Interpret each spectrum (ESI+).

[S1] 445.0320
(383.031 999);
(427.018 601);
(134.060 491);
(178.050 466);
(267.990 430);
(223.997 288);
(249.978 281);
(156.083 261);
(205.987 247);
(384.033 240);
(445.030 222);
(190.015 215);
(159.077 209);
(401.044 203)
No annotation. Retention 97 s.

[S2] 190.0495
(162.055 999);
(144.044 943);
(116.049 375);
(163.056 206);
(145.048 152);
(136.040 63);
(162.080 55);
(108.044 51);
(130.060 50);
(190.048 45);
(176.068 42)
[M+H]+ of C10H7NO3, probably Kynurenic acid, O=C(O)c1cc(=O)c2ccccc2[nH]1. Retention 101 s.
Fragment ions: 190.048 = C10H8NO3+ precursor | 162.055 = C9H8NO2+ (loss of CO) | 144.044 = C9H6NO+ (loss of CH2O2) | 116.049 = C8H6N+ (loss of C2H2O3) | 108.044 = C6H6NO+ (loss of C4H2O2)
Chance of each structure for C10H7NO3 [M+H]+: 0.76 Kynurenic acid, O=C(O)c1cc(=O)c2ccccc2[nH]1 | 0.05 8-hydroxy-2-quinolinecarboxylic acid, O=C(O)c1ccc2cccc(O)c2n1 | 0.19 not listed

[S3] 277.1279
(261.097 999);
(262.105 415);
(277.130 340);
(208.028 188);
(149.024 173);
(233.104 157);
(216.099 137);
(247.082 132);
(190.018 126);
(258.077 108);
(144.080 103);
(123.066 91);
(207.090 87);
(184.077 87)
Likely formula C13H16N4O3 ([M+H]+, ion C13H17N4O3+). Retention 103 s.
Fragment ions: 277.130 = C13H17N4O3+ precursor | 262.105 = C12H14N4O3+• | 261.097 = C12H13N4O3+ (loss of CH4) | 247.082 = C11H11N4O3+ (loss of C2H6) | 216.099 = C11H12N4O+• | 144.080 = C10H10N+ | 123.066 = C5H7N4+
Chance of each structure for C13H16N4O3 [M+H]+: 0.10 4-Desmethyltrimethoprim, COc1cc(Cc2cnc(N)nc2N)cc(OC)c1O | 0.07 3-Desmethyltrimethoprim, COc1cc(Cc2cnc(N)nc2N)cc(O)c1OC | 0.83 not listed

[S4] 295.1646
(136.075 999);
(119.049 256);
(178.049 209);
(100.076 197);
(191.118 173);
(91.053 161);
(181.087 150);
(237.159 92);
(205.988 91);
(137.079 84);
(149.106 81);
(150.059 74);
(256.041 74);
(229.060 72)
[M+H]+ of C15H22N2O4; a weak lead is Ile-Tyr, CCC(C)C(N)C(=O)NC(Cc1ccc(O)cc1)C(=O)O or something close to it. Retention 104 s.
Fragment ions: 237.159 = C13H21N2O2+ (loss of C2H2O2) | 191.118 = C11H15N2O+ | 181.087 = C13H11N+• | 178.049 = C9H8NO3+ | 149.106 = C9H13N2+ | 136.075 = C8H10NO+ | 119.049 = C8H7O+ | 100.076 = C5H10NO+ | 91.053 = C7H7+

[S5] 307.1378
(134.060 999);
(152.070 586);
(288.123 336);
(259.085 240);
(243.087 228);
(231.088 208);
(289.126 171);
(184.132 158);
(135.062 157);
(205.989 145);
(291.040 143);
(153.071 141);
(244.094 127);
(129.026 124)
Losses from the precursor: H2O to 289.126. Retention 106 s.

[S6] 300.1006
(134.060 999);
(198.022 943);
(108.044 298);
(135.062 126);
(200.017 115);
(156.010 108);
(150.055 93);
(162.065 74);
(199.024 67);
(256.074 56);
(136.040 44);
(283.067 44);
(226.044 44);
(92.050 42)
Likely formula C12H17N3O4S ([M+H]+, ion C12H18N3O4S+). Retention 107 s.
Fragment ions: 256.074 = C10H14N3O3S+ (loss of C2H4O) | 200.017 = C11H6NOS+ | 198.022 = C8H8NO3S+ | 162.065 = C8H8N3O+ | 156.010 = C6H6NO2S+ | 150.055 = C8H8NO2+ | 136.040 = C7H6NO2+ | 134.060 = C8H8NO+ | 108.044 = C6H6NO+ | 92.050 = C6H6N+

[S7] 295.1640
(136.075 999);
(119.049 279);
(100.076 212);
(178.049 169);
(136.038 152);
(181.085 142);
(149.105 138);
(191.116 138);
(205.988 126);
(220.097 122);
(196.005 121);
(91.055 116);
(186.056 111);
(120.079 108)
[M+H]+ of C15H22N2O4; a weak lead is H-Tyr-Leu-OH, CC(C)CC(NC(=O)C(N)Cc1ccc(O)cc1)C(=O)O or something close to it. Retention 109 s.
Fragment ions: 220.097 = C12H14NO3+ (loss of C3H9NO) | 181.085 = C10H13O3+ | 178.049 = C9H8NO3+ | 136.075 = C8H10NO+ | 136.038 = C7H6NO2+ | 120.079 = C8H10N+ | 119.049 = C8H7O+ | 100.076 = C5H10NO+

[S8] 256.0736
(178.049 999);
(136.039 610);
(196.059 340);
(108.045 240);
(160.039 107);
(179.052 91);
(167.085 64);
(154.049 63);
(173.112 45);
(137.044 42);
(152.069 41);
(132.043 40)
By mass alone: 108.045 C6H6NO+. Formula candidates: C11H15NO4P+ (score 0.21, explains 80%). Retention 109 s.

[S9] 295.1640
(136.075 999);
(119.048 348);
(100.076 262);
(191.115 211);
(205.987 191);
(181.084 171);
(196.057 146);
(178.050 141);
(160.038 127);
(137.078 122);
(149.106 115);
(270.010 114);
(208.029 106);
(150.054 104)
[M+H]+ of C15H22N2O4; a weak lead is Ile-Tyr, CCC(C)C(N)C(=O)NC(Cc1ccc(O)cc1)C(=O)O or something close to it. Retention 110 s.
Fragment ions: 178.050 = C9H8NO3+ | 160.038 = C9H6NO2+ | 150.054 = C8H8NO2+ | 149.106 = C9H13N2+ | 136.075 = C8H10NO+ | 119.048 = C8H7O+ | 100.076 = C5H10NO+

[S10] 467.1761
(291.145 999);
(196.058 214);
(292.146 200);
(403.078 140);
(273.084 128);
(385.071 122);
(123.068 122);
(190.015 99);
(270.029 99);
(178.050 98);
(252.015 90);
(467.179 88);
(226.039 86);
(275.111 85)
Likely formula C20H26N4O9 ([M+H]+, ion C20H27N4O9+). A better scan would help confirm this. Retention 110 s.
Fragment ions: 467.179 = C20H27N4O9+ precursor | 273.084 = C14H13N2O4+ | 178.050 = C9H8NO3+ | 123.068 = C7H9NO+•

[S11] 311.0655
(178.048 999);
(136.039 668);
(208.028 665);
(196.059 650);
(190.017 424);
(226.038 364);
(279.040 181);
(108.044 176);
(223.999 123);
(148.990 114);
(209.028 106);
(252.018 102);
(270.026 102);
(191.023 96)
Reads as calcium adduct ion (CaC12H17NO6+). Retention 112 s.

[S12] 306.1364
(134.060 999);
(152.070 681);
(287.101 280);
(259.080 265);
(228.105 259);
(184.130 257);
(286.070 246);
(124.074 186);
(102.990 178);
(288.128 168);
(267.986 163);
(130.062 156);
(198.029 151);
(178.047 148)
Formula candidates: C13H24NO5S+ (score 0.35, explains 46%). Retention 112 s.

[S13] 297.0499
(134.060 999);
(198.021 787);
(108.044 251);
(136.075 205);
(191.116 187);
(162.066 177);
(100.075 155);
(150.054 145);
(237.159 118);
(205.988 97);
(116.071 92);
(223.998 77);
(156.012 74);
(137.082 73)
By mass alone: 116.071 C5H10NO2+. Formula candidates: C10H12F3N2O3S+ (score 0.11, explains 77%). Retention 116 s.

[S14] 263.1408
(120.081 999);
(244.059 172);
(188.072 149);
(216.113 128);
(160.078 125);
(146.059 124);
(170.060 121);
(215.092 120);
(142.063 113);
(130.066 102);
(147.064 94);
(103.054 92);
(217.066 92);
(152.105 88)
By mass alone: 120.081 C8H10N+, 103.054 C8H7+. Commonly read as 120.081 (phenylalanine immonium), though other structures fit. Retention 119 s.

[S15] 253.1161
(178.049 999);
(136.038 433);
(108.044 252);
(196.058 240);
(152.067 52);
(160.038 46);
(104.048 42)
Likely formula C12H16N2O4 ([M+H]+, ion C12H17N2O4+). A better scan would help confirm this. Retention 123 s.
Fragment ions: 178.049 = C9H8NO3+ (loss of C3H9NO) | 160.038 = C9H6NO2+ (loss of C3H11NO2) | 136.038 = C7H6NO2+ | 108.044 = C6H6NO+ | 104.048 = C7H6N+

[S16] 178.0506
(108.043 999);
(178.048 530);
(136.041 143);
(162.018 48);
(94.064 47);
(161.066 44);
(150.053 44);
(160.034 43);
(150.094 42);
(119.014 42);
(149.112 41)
Likely formula C9H7NO3 ([M+H]+, ion C9H8NO3+). A better scan would help confirm this. Retention 126 s.
Fragment ions: 178.048 = C9H8NO3+ precursor | 108.043 = C6H6NO+ (loss of C3H2O2) | 94.064 = C6H8N+ (loss of C3O3)
Chance of each structure: 0.08 N-Acetyl Mesalazine, CC(=O)Nc1ccc(O)c(C(=O)O)c1 as [M+H-H2O]+ | 0.03 4-(furan-3-ylmethylidene)-2-methyl-1,3-oxazol-5-one, CC1=NC(=Cc2ccoc2)C(=O)O1 as [M+H]+ | 0.89 not listed

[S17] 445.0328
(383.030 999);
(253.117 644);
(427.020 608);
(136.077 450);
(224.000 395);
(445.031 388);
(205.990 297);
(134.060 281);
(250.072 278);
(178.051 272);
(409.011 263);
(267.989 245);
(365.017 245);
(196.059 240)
Losses from the precursor: H2O to 427.020, 2 H2O to 409.011. Retention 129 s.

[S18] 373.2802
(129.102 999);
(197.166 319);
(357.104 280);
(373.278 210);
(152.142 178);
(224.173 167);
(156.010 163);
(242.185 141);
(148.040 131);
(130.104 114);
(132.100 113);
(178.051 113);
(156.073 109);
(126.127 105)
Best ion formula, uncertain: C18H37N4O4+. A better scan would help confirm this. Retention 131 s.

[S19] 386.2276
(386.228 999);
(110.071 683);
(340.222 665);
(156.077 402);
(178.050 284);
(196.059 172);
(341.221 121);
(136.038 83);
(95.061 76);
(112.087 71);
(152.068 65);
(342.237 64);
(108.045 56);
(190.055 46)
Losses from the precursor: CH2O2 to 340.222. Formula candidates: C18H32N3O6+ (score 0.81, explains 83%). If right, neutral C18H31N3O6, [M+H]+. If C18H32N3O6+: assigned ions: 342.237 C17H32N3O4+, 340.222 C17H30N3O4+, 196.059 C9H10NO4+, 178.050 C9H8NO3+, 156.077 C6H10N3O2+, 136.038 C7H6NO2+, 110.071 C5H8N3+, 108.045 C6H6NO+, 95.061 C5H7N2+. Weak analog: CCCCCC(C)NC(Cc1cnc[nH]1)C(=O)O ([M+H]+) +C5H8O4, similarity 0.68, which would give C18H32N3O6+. Retention 132 s.

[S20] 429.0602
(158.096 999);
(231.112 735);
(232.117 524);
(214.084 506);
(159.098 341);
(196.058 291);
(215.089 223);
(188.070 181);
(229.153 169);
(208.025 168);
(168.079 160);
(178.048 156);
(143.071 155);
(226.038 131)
By mass alone: 158.096 C11H12N+. Retention 133 s.

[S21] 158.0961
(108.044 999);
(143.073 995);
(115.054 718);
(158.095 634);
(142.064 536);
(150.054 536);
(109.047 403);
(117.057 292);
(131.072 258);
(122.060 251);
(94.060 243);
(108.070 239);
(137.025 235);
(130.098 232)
Likely formula C11H11N ([M+H]+, ion C11H12N+). Some main peaks are unassigned, so the spectrum may be mixed. Retention 135 s.

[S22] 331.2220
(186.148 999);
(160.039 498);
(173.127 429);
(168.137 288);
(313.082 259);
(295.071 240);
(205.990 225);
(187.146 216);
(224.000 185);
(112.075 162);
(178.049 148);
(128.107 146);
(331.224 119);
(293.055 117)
By mass alone: 128.107 C7H14NO+. Retention 136 s.

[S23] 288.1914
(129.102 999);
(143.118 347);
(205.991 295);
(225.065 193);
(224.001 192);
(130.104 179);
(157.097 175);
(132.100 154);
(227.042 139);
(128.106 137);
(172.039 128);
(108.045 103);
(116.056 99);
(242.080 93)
Likely formula C13H25N3O4 ([M+H]+, ion C13H26N3O4+). Retention 136 s.
Fragment ions: 157.097 = C7H13N2O2+ | 143.118 = C7H15N2O+ | 129.102 = C6H13N2O+ | 128.106 = C7H14NO+
Chance of each structure for C13H25N3O4 [M+H]+: 0.10 Gly-Val-Leu, CC(C)CC(NC(=O)C(NC(=O)CN)C(C)C)C(=O)O | 0.07 Val-Gly-Ile, CCC(C)C(NC(=O)CNC(=O)C(N)C(C)C)C(=O)O | 0.07 Gly-Val-Ile, CCC(C)C(NC(=O)C(NC(=O)CN)C(C)C)C(=O)O | 0.76 not listed

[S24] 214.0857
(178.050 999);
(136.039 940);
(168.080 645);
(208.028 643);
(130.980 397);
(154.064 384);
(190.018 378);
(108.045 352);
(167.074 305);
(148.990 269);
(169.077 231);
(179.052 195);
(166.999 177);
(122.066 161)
Composition C13H12NO2+; not identified further. A better scan would help confirm this. Some main peaks are unassigned, so the spectrum may be mixed. Retention 138 s.

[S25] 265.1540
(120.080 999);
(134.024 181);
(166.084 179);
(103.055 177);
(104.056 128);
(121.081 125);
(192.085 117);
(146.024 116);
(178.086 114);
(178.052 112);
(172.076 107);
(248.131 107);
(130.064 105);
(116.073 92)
Likely formula C14H20N2O3 ([M+H]+, ion C14H21N2O3+). Retention 138 s.
Fragment ions: 178.086 = C10H12NO2+ (loss of C4H9NO) | 172.076 = C11H10NO+ (loss of C3H11NO2) | 166.084 = C9H12NO2+ (loss of C5H9NO) | 134.024 = C7H4NO2+ | 130.064 = C9H8N+ | 120.080 = C8H10N+
Chance of each structure for C14H20N2O3 [M+H]+: 0.14 2-(5-aminopentanoylamino)-3-phenylpropanoic acid, NCCCCC(=O)NC(Cc1ccccc1)C(=O)O | 0.04 Phenamide, CC(C)(N)CC(=O)NC(Cc1ccccc1)C(=O)O | 0.82 not listed

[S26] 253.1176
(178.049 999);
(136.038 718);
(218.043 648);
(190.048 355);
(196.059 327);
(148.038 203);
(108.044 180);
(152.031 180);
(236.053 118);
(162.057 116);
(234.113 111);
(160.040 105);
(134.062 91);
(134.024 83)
Likely formula C12H16N2O4 ([M+H]+, ion C12H17N2O4+). Retention 139 s.
Fragment ions: 196.059 = C9H10NO4+ (loss of C3H7N) | 190.048 = C10H8NO3+ (loss of C2H9NO) | 178.049 = C9H8NO3+ (loss of C3H9NO) | 148.038 = C8H6NO2+ | 136.038 = C7H6NO2+ | 134.024 = C7H4NO2+ | 108.044 = C6H6NO+

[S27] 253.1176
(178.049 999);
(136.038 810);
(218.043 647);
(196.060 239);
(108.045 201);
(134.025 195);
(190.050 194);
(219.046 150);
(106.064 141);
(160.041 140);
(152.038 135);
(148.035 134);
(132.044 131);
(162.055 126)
Likely formula C12H16N2O4 ([M+H]+, ion C12H17N2O4+). Retention 141 s.
Fragment ions: 196.060 = C9H10NO4+ (loss of C3H7N) | 190.050 = C10H8NO3+ (loss of C2H9NO) | 178.049 = C9H8NO3+ (loss of C3H9NO) | 162.055 = C9H8NO2+ (loss of C3H9NO2) | 136.038 = C7H6NO2+ | 132.044 = C8H6NO+ | 108.045 = C6H6NO+ | 106.064 = C7H8N+

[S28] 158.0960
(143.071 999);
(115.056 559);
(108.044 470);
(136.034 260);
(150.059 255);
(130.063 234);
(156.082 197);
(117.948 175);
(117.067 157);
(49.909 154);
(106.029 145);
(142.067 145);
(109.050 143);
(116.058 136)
Likely formula C11H11N ([M+H]+, ion C11H12N+). Some main peaks are unassigned, so the spectrum may be mixed. Retention 143 s.

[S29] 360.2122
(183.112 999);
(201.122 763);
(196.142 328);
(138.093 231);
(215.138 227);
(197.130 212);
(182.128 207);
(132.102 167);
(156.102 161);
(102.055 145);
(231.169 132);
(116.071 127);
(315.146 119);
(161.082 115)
Likely formula C16H29N3O6 ([M+H]+, ion C16H30N3O6+). Retention 143 s.
Fragment ions: 231.169 = C11H23N2O3+ | 215.138 = C10H19N2O3+ | 201.122 = C9H17N2O3+ | 196.142 = C10H18N3O+ | 183.112 = C9H15N2O2+ | 182.128 = C9H16N3O+ | 161.082 = C10H11NO+• | 132.102 = C6H14NO2+ | 116.071 = C5H10NO2+ | 102.055 = C4H8NO2+

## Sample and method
Organisms in the study include: Homo sapiens, Rattus norvegicus
Instrument: maXis
Preparation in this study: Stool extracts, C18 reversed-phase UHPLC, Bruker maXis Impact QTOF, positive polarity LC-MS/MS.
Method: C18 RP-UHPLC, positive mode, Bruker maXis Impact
Material: stool
Data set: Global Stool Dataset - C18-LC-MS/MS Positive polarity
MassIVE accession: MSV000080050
